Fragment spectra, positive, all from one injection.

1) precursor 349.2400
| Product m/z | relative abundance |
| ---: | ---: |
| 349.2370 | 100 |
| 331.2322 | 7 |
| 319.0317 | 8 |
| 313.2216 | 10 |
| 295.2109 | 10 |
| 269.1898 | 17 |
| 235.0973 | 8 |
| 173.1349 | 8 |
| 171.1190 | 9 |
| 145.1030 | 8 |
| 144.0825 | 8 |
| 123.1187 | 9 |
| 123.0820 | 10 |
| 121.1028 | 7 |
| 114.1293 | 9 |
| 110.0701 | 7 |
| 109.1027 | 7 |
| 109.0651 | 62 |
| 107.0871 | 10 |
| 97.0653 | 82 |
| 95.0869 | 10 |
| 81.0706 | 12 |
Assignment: By mass alone: 109.0651 C7H9O+, 97.0653 C6H9O+, 81.0706 C6H9+. Observed at 3.0 min.

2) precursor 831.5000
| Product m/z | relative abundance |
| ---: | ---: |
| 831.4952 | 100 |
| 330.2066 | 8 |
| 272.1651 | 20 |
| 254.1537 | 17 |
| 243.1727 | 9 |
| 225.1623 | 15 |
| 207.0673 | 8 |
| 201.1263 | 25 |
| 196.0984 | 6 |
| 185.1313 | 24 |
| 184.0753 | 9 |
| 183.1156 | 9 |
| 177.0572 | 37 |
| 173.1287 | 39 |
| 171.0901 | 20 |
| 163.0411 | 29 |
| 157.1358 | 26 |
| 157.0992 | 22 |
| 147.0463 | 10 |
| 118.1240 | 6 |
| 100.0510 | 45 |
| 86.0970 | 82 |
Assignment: By mass alone: 173.1287 C8H17N2O2+, 100.0510 C3H6N3O+, 86.0970 C5H12N+. Observed at 3.0 min.

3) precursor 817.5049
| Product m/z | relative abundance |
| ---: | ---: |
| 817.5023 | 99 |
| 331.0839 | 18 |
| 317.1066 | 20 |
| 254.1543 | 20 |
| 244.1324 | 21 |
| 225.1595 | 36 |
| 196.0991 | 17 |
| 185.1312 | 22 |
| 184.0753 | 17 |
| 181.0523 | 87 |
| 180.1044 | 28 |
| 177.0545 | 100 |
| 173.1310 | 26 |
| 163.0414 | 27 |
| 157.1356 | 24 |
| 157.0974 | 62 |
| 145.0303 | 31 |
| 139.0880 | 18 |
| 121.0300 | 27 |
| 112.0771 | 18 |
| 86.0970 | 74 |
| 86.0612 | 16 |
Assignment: By mass alone: 157.0974 C7H13N2O2+, 86.0970 C5H12N+. Observed at 3.1 min.

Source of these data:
Sample origin: Zea mays
MS platform: Q-Exactive
This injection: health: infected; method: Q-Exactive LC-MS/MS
Study: 3D-Maize I
Tags: Maize, Metabolomics, LC-MS/MS
Accession: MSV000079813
